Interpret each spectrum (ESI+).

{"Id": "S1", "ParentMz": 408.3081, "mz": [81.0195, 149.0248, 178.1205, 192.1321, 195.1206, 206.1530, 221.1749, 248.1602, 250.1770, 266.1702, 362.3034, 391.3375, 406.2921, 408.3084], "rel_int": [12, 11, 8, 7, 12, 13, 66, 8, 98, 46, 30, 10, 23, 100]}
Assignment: Tentative composition C24H42NO4+. This scan alone may not settle the call. RT = 186 s

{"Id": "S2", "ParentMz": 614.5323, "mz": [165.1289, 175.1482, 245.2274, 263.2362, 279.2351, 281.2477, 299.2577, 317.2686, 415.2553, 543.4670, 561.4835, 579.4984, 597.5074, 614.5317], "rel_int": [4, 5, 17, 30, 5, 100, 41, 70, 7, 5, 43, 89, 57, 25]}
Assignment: Likely formula C36H68O6 ([M+NH4]+, ion C36H72NO6+). (p = 0.89). RT = 189 s.
Annotated peaks: 614.5317: C36H72NO6+ precursor; 597.5074: C36H69O6+ (loss of NH3); 579.4984: C36H67O5+ (loss of H2O + NH3); 561.4835: C36H65O4+ (loss of 2 H2O + NH3); 317.2686: C18H37O4+; 299.2577: C18H35O3+; 281.2477: C18H33O2+; 263.2362: C18H31O+; 245.2274: C18H29+; 175.1482: C13H19+; 165.1289: C11H17O+

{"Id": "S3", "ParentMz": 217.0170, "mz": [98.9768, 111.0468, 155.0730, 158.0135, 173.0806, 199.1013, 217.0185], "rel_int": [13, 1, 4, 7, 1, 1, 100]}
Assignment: Reads as iron adduct ion (FeC10H11NO+). (p = 0.55). RT = 187 s

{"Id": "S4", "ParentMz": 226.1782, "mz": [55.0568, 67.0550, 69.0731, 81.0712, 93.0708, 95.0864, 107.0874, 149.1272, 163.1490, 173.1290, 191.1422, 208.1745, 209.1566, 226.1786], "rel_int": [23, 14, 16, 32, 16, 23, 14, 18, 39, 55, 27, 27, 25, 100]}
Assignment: Ion formula C13H24NO2+; adduct and structure open. This scan alone may not settle the call. RT = 188 s

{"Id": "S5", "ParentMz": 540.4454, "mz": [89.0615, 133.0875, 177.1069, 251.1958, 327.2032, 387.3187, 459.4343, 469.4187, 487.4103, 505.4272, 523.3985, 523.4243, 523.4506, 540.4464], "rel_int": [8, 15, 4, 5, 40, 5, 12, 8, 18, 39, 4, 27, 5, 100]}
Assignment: Tentative composition C28H62NO8+. This scan alone may not settle the call. RT = 188 s

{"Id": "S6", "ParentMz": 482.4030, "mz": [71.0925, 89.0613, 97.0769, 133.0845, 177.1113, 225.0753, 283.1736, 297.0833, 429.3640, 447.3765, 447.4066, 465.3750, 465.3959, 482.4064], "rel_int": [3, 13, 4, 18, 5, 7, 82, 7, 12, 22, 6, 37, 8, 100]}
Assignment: Ion formula C25H56NO7+; adduct and structure open. This scan alone may not settle the call. RT = 188 s

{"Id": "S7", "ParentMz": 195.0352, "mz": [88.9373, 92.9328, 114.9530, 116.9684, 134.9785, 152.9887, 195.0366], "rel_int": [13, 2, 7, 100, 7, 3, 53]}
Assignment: Reads as inorganic or metal-containing ion. (p = 0.80). RT = 187 s

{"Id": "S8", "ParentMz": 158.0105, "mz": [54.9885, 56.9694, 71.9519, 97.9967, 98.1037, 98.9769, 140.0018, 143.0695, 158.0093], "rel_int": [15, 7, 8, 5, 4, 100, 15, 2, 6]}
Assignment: Reads as inorganic or metal-containing ion. (p = 0.80). RT = 187 s

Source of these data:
Organism or sample type: Homo sapiens
Material: fasted plasma
Method: positive mode QTOF
Clinical group: bipolar disorder
Project: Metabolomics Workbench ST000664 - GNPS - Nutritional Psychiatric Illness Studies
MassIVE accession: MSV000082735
